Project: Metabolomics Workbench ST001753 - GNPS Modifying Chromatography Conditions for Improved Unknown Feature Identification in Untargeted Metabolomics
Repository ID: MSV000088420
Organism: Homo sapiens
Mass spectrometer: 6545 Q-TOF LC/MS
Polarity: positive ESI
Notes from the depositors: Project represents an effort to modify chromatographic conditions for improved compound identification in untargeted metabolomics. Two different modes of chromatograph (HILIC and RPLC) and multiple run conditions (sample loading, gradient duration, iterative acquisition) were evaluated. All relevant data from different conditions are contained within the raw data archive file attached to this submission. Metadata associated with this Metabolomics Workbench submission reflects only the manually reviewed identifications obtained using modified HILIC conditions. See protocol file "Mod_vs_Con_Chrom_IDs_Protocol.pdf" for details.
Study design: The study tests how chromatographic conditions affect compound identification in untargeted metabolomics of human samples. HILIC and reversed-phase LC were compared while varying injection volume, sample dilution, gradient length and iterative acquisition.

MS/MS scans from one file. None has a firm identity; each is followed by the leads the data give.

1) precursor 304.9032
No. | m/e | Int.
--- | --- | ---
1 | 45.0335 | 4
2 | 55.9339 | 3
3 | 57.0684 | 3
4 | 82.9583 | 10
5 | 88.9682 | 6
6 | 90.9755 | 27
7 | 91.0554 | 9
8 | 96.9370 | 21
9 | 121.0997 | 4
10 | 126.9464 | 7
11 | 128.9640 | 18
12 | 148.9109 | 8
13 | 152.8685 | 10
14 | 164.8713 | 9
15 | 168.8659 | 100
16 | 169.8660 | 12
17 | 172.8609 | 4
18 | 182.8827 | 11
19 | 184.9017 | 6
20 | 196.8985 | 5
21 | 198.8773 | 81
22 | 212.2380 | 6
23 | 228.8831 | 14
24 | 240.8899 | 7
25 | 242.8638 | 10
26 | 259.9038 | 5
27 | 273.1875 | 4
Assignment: Likely inorganic or metal-containing ion.

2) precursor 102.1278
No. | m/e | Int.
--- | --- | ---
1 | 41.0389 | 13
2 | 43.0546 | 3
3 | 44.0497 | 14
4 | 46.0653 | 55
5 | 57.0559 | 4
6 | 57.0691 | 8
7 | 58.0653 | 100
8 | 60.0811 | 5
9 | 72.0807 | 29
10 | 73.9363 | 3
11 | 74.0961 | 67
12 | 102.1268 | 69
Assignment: Likely Triethylamine, CCN(CC)CC (C6H15N, [M+H]+). Class: Organonitrogen compounds.
Assigned peaks: 41.0389 = C3H5+ (C3H11N lost); 44.0497 = C2H6N+ (C4H10 lost); 46.0653 = C2H8N+ (C4H8 lost); 57.0691 = C4H9+ (C2H7N lost); 58.0653 = C3H8N+ (C3H8 lost); 60.0811 = C3H10N+ (C3H6 lost); 72.0807 = C4H10N+ (C2H6 lost); 74.0961 = C4H12N+ (C2H4 lost); 102.1268 = C6H16N+ precursor
Possible structures for C6H15N [M+H]+ (probability): Triethylamine, CCN(CC)CC 80%; not listed 20%

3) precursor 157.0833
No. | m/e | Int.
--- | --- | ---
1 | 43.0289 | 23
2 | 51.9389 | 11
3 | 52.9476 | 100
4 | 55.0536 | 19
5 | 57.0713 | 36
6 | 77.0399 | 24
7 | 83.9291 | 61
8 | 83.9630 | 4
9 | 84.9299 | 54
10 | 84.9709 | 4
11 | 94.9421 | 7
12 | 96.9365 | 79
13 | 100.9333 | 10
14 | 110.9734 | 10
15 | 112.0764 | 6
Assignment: Likely inorganic or metal-containing ion.

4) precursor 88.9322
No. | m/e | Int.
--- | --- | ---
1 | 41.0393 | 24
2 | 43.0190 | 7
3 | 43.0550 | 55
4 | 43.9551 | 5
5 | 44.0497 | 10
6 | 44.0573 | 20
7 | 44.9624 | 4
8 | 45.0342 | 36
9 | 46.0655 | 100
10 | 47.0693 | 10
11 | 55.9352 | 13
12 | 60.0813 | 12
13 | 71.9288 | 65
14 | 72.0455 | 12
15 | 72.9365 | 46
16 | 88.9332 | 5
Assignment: Likely iron adduct ion: FeHO2+.

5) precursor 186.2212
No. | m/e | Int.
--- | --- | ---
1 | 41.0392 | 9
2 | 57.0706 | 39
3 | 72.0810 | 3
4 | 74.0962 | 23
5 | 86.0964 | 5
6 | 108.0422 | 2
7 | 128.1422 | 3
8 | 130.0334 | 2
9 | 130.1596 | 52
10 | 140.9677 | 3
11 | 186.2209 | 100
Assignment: Ion formula probably C12H28N+. The call may need more than this one scan.
Assigned peaks: 41.0392 = C3H5+ (C9H23N lost); 57.0706 = C4H9+ (C8H19N lost); 72.0810 = C4H10N+ (C8H18 lost); 74.0962 = C4H12N+ (C8H16 lost); 86.0964 = C5H12N+ (C7H16 lost); 128.1422 = C8H18N+ (C4H10 lost); 130.1596 = C8H20N+ (C4H8 lost); 186.2209 = C12H28N+ precursor

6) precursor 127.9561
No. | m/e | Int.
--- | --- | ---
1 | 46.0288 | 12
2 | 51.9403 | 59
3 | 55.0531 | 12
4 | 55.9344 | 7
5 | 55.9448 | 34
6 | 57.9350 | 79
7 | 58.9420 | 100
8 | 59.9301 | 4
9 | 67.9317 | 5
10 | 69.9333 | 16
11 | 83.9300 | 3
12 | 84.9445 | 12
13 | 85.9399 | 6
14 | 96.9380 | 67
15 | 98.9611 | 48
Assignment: Likely inorganic or metal-containing ion.

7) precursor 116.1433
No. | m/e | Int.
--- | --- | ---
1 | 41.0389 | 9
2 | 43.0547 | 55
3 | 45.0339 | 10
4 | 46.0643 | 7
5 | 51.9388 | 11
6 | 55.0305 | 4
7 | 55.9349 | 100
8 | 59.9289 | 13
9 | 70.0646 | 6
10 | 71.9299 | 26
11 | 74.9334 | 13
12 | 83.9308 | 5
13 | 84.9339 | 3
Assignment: The ion is C7H18N+. Much of the strong signal is not assigned to this ion.

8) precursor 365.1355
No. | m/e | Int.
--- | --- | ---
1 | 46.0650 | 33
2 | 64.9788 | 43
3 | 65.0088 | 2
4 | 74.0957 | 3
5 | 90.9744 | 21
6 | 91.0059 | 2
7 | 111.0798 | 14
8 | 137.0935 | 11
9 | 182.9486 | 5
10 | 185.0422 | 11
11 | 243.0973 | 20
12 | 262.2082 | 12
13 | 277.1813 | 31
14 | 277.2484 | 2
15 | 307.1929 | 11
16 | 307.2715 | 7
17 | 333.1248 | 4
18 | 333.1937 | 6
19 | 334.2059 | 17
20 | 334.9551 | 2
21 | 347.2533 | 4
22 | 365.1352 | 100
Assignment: Small ions: 74.0957 C4H12N+, 46.0650 C2H8N+.

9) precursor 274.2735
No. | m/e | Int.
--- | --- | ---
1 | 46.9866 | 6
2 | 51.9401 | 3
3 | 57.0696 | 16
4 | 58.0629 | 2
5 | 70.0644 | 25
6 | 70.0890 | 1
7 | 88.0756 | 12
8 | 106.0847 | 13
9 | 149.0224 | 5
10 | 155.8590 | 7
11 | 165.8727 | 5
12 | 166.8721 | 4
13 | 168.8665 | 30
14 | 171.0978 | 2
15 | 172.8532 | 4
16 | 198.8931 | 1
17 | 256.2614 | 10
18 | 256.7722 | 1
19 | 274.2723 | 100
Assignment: Ion C16H36NO2+, likely [M+H]+ of C16H35NO2; structure open.

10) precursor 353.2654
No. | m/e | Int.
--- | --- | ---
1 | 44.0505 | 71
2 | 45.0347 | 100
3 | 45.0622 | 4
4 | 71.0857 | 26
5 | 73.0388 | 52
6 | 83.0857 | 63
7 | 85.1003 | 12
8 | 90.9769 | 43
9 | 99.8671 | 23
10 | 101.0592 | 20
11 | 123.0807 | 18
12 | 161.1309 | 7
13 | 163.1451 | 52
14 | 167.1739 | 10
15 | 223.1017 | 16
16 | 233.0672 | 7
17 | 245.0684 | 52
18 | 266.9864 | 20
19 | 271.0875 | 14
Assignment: Small ions: 123.0807 C8H11O+, 85.1003 C6H13+, 83.0857 C6H11+, 73.0388 C2H5N2O+, 71.0857 C5H11+.

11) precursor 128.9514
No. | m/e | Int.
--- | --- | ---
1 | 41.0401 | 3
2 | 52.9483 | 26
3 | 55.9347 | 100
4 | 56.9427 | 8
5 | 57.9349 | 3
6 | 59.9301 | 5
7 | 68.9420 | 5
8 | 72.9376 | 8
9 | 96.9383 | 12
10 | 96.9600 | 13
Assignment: Likely inorganic or metal-containing ion.

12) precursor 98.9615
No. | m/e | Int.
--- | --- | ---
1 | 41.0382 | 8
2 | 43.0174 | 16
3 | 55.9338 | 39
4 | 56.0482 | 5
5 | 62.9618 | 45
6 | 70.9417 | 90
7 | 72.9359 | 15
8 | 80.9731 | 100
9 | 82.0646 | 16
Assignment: Likely inorganic or metal-containing ion.

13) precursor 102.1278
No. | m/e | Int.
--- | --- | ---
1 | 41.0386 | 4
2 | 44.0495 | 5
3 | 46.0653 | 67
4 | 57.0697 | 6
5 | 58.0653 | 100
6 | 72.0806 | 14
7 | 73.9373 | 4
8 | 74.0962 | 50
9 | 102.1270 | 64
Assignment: Likely Triethylamine, CCN(CC)CC (C6H15N, [M+H]+). Class: Organonitrogen compounds.
Assigned peaks: 41.0386 = C3H5+ (C3H11N lost); 44.0495 = C2H6N+ (C4H10 lost); 46.0653 = C2H8N+ (C4H8 lost); 57.0697 = C4H9+ (C2H7N lost); 58.0653 = C3H8N+ (C3H8 lost); 72.0806 = C4H10N+ (C2H6 lost); 74.0962 = C4H12N+ (C2H4 lost); 102.1270 = C6H16N+ precursor
Possible structures for C6H15N [M+H]+ (probability): Triethylamine, CCN(CC)CC 80%; not listed 20%

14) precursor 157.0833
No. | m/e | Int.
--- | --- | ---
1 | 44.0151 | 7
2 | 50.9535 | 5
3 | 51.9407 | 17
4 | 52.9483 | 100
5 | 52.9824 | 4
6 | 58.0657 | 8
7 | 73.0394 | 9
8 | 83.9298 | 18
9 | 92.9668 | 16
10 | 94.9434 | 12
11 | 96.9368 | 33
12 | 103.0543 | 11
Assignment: Likely inorganic or metal-containing ion.

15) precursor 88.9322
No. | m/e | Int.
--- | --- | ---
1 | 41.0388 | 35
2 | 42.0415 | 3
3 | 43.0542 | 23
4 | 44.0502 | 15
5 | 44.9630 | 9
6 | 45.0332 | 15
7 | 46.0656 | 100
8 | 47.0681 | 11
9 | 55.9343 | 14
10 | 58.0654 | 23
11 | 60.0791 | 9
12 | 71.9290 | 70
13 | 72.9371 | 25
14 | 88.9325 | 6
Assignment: Likely iron adduct ion: FeHO2+.

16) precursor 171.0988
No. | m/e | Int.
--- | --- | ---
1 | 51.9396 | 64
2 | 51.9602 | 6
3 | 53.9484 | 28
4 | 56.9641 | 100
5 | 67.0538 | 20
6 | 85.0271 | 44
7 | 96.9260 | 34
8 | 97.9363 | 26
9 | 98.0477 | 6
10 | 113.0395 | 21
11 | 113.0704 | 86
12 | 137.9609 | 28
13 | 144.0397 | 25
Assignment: Small ions: 113.0704 C5H9N2O+.

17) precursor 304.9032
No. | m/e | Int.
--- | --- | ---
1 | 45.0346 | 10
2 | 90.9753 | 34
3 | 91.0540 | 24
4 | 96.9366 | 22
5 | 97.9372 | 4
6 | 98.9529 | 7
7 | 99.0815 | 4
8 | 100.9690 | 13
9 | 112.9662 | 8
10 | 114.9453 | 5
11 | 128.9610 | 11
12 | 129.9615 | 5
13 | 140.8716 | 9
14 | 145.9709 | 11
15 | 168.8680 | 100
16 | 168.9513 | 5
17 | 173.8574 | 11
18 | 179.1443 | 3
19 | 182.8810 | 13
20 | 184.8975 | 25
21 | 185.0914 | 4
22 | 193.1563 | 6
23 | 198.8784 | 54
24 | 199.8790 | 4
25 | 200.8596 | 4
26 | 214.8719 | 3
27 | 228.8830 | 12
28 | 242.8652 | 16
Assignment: Likely inorganic or metal-containing ion.

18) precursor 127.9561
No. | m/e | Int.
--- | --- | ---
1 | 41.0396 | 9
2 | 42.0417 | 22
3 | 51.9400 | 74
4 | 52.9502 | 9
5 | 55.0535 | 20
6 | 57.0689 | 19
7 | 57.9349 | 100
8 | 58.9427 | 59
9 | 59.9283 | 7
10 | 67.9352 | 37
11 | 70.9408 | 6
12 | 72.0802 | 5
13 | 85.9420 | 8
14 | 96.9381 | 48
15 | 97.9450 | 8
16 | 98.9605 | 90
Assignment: Likely inorganic or metal-containing ion.

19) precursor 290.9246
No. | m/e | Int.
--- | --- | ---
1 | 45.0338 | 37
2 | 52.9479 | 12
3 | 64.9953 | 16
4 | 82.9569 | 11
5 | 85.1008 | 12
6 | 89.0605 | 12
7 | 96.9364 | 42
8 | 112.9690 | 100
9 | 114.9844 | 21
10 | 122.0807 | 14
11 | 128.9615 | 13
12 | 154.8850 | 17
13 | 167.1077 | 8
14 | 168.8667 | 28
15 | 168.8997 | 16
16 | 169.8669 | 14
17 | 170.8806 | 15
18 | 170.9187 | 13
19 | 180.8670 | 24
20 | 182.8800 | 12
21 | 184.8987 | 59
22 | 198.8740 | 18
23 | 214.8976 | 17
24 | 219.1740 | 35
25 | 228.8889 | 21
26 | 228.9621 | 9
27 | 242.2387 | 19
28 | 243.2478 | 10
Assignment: Likely inorganic or metal-containing ion.
